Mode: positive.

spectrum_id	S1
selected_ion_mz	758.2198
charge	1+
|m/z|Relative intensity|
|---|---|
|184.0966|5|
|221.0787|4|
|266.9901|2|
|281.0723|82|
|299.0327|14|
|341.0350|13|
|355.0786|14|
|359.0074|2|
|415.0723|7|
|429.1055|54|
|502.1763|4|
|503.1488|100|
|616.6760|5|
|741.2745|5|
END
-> Likely siloxane background ion. This scan alone may not settle the call. Observed at 1365 s.

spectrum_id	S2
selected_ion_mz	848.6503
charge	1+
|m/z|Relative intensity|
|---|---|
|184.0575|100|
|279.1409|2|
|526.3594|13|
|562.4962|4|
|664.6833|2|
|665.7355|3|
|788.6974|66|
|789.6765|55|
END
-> Tentative composition C50H91NO7P+. This scan alone may not settle the call. Observed at 1366 s.

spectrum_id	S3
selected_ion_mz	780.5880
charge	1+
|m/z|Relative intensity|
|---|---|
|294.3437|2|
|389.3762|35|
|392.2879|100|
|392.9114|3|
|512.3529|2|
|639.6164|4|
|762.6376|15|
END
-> Tentative composition C45H83NO7P+. Much of the strong signal is not assigned to this ion. Observed at 1367 s.

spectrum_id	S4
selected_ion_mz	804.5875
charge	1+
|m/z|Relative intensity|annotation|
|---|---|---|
|184.0590|16||
|185.0389|2||
|186.0399|1||
|322.3626|1||
|385.2710|26|C18H42O6P+|
|420.3101|100|C25H42NO4+|
|421.1837|1||
|662.6755|1||
|663.6107|2||
|680.5591|1||
|760.6064|8||
|761.5842|3||
|785.7684|3||
|786.6299|17||
END
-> Tentative composition C47H83NO7P+. Observed at 1371 s.

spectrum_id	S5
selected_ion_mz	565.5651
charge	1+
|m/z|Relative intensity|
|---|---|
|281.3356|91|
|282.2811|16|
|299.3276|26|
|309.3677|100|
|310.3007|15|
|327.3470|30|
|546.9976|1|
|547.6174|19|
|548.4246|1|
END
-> The ion is C36H73N2O2+. This scan alone may not settle the call. Much of the strong signal is not assigned to this ion. Observed at 1372 s.

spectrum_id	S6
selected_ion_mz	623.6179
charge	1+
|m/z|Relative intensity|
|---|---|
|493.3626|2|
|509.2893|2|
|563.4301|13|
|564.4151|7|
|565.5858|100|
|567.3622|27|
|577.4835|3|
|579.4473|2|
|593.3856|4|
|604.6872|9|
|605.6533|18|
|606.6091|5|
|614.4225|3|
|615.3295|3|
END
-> Likely inorganic or metal-containing ion. This scan alone may not settle the call. Observed at 1374 s.

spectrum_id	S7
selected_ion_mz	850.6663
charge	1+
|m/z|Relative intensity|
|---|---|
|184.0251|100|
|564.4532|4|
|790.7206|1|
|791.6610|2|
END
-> Tentative composition C50H93NO7P+. This scan alone may not settle the call. Observed at 1375 s.

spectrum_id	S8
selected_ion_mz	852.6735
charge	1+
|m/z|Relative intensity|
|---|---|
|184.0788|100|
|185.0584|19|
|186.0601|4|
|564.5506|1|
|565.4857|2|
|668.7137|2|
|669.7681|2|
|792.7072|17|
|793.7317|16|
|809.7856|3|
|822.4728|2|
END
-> Tentative composition C50H93NO7P+. What was isolated is the M+2 isotope of that ion. Observed at 1376 s.

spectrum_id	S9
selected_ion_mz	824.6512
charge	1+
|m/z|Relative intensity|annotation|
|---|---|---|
|184.0432|100||
|502.3975|1||
|538.4085|2||
|763.7651|4||
|764.6487|21||
|765.6519|11|C47H90O5P+|
END
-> Tentatively the lipid PC 40:2 (C48H92NO8P, [M+H-H2O]+). This scan alone may not settle the call. Observed at 1377 s.

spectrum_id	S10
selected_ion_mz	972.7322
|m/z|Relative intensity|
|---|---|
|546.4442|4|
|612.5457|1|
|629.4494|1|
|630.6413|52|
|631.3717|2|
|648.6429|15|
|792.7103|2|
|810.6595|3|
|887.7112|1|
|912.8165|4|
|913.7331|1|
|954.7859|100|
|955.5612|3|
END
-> Tentative composition C54H102NO13+. This scan alone may not settle the call. Much of the strong signal is not assigned to this ion. Observed at 1382 s.

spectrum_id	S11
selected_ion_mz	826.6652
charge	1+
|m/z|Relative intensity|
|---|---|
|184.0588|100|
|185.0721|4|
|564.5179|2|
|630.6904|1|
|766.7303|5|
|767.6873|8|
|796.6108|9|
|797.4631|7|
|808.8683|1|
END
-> Tentative composition C48H93NO7P+. This scan alone may not settle the call. Observed at 1387 s.

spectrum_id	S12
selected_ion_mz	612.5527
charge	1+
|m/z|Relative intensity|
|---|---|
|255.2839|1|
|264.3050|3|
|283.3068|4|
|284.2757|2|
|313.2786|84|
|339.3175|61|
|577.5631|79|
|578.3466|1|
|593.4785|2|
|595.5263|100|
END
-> Tentative composition C37H74NO5+. Observed at 1399 s.

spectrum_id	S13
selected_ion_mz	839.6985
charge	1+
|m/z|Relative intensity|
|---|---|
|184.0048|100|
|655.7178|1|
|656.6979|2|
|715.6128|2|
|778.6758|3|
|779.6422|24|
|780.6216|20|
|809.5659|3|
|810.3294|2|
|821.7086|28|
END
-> Tentative composition C49H96N2O6P+. This scan alone may not settle the call. Observed at 1400 s.

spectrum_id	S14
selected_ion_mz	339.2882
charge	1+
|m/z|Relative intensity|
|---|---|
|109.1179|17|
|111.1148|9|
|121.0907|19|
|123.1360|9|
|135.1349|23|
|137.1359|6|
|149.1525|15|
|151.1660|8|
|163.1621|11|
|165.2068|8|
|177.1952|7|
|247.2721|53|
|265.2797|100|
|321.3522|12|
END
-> The ion is C21H39O3+. This scan alone may not settle the call. Observed at 1401 s.

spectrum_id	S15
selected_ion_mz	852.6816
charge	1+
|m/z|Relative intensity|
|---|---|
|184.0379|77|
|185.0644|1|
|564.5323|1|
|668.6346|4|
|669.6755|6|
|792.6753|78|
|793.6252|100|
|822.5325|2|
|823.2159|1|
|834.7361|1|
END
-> Tentative composition C50H95NO7P+. Observed at 1401 s.

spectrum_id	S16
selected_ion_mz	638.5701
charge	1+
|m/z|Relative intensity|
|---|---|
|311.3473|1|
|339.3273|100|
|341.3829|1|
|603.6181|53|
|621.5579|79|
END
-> Tentative composition C39H76NO5+. This scan alone may not settle the call. Much of the strong signal is not assigned to this ion. Observed at 1403 s.

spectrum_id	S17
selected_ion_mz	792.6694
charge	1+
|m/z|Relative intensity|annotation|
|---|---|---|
|252.2687|12|C17H34N+|
|264.2682|100|C18H34N+|
|265.2718|8||
|266.2838|1||
|282.2789|12|C18H36NO+|
|600.6075|2||
|612.6080|3||
|614.6234|5|C42H80NO+|
|630.6188|3||
END
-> Probably HexCer 42:2;O2, C48H91NO8, as [M+H-H2O]+. Observed at 1409 s.

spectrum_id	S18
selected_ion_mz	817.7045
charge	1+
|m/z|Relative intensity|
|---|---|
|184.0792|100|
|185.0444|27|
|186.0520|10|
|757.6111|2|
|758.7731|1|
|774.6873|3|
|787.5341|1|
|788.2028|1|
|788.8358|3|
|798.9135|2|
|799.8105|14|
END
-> Tentative composition C47H96N2O6P+. What was isolated is the M+2 isotope of that ion. Observed at 1415 s.

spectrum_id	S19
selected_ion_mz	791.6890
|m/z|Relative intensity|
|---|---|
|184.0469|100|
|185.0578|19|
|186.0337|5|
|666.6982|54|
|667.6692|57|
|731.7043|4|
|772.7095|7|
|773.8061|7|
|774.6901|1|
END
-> Tentative composition C45H94N2O6P+. What was isolated is the M+2 isotope of that ion. Observed at 1420 s.

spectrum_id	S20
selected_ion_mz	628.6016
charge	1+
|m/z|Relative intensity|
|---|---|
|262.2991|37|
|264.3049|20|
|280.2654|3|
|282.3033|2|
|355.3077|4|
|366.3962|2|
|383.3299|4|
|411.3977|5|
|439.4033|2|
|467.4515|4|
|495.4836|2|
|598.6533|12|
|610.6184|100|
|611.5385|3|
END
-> The ion is C42H78NO2+. This scan alone may not settle the call. Much of the strong signal is not assigned to this ion. Observed at 1421 s.

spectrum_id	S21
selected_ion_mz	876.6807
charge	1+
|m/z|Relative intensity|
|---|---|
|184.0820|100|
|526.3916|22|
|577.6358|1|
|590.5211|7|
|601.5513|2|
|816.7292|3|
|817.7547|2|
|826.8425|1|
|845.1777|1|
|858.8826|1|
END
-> Tentative composition C52H95NO7P+. This scan alone may not settle the call. Observed at 1426 s.

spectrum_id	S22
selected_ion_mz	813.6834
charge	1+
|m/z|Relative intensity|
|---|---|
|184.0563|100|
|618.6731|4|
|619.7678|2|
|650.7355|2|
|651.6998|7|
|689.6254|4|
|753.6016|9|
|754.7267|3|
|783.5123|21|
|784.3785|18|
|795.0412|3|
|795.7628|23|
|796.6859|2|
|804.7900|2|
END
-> Tentative composition C47H94N2O6P+. This scan alone may not settle the call. Much of the strong signal is not assigned to this ion. Observed at 1431 s.

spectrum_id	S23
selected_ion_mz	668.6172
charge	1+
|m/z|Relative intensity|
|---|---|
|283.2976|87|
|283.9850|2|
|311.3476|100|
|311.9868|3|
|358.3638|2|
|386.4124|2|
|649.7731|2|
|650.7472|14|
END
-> Tentative composition C41H82NO5+. This scan alone may not settle the call. Observed at 1432 s.

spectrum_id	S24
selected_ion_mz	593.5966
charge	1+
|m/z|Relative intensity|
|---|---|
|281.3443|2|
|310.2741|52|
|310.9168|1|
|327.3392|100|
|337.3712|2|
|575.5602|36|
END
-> Tentative composition C38H77N2O2+. Observed at 1437 s.

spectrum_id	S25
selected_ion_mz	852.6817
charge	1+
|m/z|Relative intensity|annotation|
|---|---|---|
|184.0370|100|C4H11NO5P+|
|502.3170|1||
|566.4751|2||
|669.6520|1||
|791.6366|1||
|792.6741|13|C49H93O5P+•|
|793.6528|7||
|794.5694|1||
END
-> Probably PC O-42:4, C50H94NO7P, as [M+H]+. This scan alone may not settle the call. Observed at 1437 s.

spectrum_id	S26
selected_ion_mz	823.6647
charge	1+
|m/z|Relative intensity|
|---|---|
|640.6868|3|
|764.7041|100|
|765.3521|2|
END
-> The ion is C46H93N2NaO6P+. This scan alone may not settle the call. Observed at 1439 s.

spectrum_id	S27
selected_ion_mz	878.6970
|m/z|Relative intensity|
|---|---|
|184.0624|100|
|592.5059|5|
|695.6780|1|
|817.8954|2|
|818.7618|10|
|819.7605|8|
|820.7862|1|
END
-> Tentative composition C52H97NO7P+. This scan alone may not settle the call. Much of the strong signal is not assigned to this ion. Observed at 1440 s.

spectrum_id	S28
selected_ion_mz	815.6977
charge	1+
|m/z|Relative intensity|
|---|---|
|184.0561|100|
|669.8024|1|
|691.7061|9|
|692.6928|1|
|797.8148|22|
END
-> The ion is C47H96N2O6P+. Much of the strong signal is not assigned to this ion. Observed at 1440 s.

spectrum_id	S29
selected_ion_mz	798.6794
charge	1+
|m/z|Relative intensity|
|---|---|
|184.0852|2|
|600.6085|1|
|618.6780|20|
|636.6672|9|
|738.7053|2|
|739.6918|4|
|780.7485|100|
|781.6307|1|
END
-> The ion is C47H92NO8+. This scan alone may not settle the call. Much of the strong signal is not assigned to this ion. Observed at 1441 s.

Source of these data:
MS platform: LTQ Velos ETD
Study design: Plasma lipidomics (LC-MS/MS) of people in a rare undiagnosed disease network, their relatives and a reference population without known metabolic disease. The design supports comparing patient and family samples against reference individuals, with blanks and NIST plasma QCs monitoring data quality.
Method: LC-MS/MS lipidomics positive mode
Run type: pooled QC
Study: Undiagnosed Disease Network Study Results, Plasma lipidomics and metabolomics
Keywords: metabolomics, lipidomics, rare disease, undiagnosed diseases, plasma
